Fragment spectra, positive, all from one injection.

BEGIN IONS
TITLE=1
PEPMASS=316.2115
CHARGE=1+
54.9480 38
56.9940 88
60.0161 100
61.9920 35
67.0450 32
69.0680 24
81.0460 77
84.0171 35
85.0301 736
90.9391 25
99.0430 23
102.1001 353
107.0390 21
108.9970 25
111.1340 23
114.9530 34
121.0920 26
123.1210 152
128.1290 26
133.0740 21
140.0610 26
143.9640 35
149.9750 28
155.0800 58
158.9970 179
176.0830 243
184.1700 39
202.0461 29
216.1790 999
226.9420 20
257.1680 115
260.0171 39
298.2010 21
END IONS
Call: The ion is C16H30NO5+. This scan alone may not settle the call. RT = 11.3 min

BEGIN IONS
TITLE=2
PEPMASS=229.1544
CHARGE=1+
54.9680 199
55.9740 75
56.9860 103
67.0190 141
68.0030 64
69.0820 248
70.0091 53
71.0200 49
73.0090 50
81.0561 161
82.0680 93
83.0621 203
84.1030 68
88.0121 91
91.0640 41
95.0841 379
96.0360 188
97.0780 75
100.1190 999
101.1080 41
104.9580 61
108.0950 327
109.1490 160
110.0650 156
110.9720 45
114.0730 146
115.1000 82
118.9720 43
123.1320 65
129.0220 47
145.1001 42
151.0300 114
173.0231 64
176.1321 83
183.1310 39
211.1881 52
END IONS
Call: Tentative composition C11H21N2O3+. This scan alone may not settle the call. Some main peaks are unassigned, so the spectrum may be mixed. RT = 11.3 min

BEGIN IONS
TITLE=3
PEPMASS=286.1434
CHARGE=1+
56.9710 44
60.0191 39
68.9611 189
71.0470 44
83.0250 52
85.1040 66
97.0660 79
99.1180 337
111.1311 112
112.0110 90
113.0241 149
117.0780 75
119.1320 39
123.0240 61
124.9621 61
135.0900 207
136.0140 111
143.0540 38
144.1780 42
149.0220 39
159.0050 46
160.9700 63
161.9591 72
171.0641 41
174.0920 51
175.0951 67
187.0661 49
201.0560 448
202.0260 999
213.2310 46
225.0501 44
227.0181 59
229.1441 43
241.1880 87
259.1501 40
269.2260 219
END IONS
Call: Tentative composition C17H20NO3+. This scan alone may not settle the call. Some main peaks are unassigned, so the spectrum may be mixed. RT = 11.3 min

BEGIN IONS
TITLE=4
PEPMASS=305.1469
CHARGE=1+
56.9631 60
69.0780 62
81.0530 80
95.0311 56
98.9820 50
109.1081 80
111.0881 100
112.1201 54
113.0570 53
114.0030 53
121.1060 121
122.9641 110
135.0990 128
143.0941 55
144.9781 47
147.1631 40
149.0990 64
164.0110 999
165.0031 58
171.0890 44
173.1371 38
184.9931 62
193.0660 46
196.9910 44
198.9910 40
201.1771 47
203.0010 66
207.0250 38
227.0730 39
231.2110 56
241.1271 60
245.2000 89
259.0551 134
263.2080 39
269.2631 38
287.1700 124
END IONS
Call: Tentative composition C14H22N2NaO4+. This scan alone may not settle the call. RT = 11.3 min.
Peak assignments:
m/z 171.0890 C9H12N2Na+
m/z 113.0570 C4H10NaO2+
m/z 111.0881 C4H12N2Na+

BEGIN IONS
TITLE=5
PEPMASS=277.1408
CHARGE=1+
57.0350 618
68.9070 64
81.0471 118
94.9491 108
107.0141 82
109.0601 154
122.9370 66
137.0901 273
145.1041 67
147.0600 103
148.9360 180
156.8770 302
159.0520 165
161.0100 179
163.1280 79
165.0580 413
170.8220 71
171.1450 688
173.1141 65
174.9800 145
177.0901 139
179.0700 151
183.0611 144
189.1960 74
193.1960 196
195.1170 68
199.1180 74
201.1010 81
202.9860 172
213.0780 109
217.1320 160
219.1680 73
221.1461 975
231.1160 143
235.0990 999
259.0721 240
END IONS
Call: Tentative composition C14H22NaO4+. Another ion of the same compound would help confirm this. Some main peaks are unassigned, so the spectrum may be mixed. RT = 11.3 min

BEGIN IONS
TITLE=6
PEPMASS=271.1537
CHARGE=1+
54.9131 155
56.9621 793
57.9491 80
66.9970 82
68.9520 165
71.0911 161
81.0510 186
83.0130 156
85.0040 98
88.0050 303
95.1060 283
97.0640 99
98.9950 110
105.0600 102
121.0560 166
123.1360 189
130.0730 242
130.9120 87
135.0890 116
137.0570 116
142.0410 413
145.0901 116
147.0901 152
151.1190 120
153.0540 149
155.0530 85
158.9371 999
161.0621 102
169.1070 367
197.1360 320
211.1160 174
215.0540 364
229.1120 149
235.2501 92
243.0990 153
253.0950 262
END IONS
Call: No formula scored well. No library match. RT = 11.3 min

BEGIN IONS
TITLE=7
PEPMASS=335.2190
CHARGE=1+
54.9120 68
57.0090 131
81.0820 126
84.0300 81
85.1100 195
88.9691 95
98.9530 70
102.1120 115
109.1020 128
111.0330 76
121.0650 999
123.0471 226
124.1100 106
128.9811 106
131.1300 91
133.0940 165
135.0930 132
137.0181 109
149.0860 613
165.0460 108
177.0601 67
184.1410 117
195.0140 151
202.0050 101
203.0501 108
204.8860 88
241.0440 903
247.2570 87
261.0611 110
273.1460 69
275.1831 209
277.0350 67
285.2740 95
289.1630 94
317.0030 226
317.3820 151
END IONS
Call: Tentative composition C18H32NaO4+. Another ion of the same compound would help confirm this. RT = 11.3 min

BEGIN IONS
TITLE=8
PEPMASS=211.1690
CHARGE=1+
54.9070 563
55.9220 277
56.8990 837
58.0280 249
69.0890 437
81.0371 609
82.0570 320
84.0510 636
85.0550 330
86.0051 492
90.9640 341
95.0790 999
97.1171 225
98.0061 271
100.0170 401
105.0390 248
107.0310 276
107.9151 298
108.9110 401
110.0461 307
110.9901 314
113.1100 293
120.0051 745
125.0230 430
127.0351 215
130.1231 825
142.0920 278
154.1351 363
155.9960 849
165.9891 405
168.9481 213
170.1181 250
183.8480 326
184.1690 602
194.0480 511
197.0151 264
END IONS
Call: Tentative composition C13H23O2+. This scan alone may not settle the call. Some main peaks are unassigned, so the spectrum may be mixed. RT = 11.3 min

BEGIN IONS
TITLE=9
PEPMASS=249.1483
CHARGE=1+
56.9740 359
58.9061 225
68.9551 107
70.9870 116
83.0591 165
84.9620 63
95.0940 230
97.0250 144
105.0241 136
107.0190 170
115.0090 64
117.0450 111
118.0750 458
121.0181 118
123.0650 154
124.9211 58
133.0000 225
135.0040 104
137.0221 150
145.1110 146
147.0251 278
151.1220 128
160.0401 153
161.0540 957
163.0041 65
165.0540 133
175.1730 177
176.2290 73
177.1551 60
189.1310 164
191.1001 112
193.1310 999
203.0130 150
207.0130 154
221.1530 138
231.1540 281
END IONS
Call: Tentative composition C15H21O3+. Some main peaks are unassigned, so the spectrum may be mixed. RT = 11.3 min

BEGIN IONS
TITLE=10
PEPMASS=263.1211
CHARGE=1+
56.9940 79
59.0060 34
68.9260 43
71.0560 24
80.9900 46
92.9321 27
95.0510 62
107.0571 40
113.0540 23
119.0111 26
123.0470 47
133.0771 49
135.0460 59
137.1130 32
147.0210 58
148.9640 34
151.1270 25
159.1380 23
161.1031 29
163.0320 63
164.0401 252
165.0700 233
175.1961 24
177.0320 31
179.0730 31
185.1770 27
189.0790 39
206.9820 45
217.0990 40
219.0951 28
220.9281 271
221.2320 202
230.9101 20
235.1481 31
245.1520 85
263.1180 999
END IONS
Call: No formula scored well. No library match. RT = 11.3 min

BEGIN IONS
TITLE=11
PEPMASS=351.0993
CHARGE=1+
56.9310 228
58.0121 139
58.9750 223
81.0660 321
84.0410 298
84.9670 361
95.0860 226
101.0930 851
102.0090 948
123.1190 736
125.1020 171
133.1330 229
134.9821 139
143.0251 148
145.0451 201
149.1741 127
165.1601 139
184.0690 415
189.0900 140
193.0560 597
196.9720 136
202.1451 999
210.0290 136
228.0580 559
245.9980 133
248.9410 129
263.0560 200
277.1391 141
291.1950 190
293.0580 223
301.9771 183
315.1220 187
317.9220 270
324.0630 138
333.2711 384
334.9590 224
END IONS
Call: Losses from the precursor: HCl to 315.1220. No formula scored well. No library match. RT = 11.3 min

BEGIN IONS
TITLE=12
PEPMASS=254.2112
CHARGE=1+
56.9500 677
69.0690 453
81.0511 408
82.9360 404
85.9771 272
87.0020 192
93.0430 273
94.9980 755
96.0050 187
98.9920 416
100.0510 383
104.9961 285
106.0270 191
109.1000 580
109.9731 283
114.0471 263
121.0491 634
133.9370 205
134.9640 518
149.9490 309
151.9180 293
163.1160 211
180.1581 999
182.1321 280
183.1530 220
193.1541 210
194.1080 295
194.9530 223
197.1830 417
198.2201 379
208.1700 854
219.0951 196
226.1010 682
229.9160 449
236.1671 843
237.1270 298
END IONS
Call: Tentative composition C15H28NO2+. This scan alone may not settle the call. RT = 11.4 min

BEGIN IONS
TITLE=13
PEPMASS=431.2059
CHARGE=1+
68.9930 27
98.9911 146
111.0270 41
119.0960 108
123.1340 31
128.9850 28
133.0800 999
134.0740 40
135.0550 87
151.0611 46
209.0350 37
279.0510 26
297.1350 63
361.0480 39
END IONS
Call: Tentative composition C24H31O7+. This scan alone may not settle the call. Some main peaks are unassigned, so the spectrum may be mixed. RT = 11.4 min

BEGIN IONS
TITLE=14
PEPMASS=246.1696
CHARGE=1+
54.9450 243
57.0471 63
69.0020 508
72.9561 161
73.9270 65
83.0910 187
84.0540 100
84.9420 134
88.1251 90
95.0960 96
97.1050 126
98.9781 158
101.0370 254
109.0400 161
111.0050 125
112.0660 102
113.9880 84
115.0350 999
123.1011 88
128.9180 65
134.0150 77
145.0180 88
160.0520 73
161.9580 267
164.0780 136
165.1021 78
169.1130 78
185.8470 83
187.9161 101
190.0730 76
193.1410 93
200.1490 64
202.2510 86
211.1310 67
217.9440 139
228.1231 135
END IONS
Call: Tentative composition C12H24NO4+. Some main peaks are unassigned, so the spectrum may be mixed. RT = 11.4 min

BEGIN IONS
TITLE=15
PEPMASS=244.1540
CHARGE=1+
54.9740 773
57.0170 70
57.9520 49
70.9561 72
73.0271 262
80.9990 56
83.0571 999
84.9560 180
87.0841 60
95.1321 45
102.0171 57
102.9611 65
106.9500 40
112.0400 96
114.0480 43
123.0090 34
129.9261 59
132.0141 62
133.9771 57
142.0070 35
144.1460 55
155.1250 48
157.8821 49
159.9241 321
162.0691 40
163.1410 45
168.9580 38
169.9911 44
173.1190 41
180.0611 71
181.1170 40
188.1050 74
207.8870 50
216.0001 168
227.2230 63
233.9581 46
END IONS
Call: Tentative composition C12H22NO4+. This scan alone may not settle the call. RT = 11.4 min

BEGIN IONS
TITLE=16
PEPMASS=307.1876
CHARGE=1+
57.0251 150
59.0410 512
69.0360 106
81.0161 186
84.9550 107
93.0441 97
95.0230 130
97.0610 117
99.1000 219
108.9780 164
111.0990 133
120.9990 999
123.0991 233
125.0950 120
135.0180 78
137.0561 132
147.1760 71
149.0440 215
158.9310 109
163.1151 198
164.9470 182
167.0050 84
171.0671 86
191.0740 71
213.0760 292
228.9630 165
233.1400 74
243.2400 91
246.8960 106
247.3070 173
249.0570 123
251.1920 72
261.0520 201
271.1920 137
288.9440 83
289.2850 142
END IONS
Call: No formula scored well. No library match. RT = 11.4 min

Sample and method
Sample origin: Homo sapiens
Acquired on: Orbitrap Eclipse
Preparation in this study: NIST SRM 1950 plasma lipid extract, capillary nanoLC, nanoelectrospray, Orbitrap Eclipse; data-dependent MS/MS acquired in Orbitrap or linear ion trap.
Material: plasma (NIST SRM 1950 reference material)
Method: MS/MS in quadrupole linear ion trap
Project: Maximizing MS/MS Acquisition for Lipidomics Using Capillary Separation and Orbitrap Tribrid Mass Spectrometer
Tags: lipidomics, nanoLC, tribrid instrument
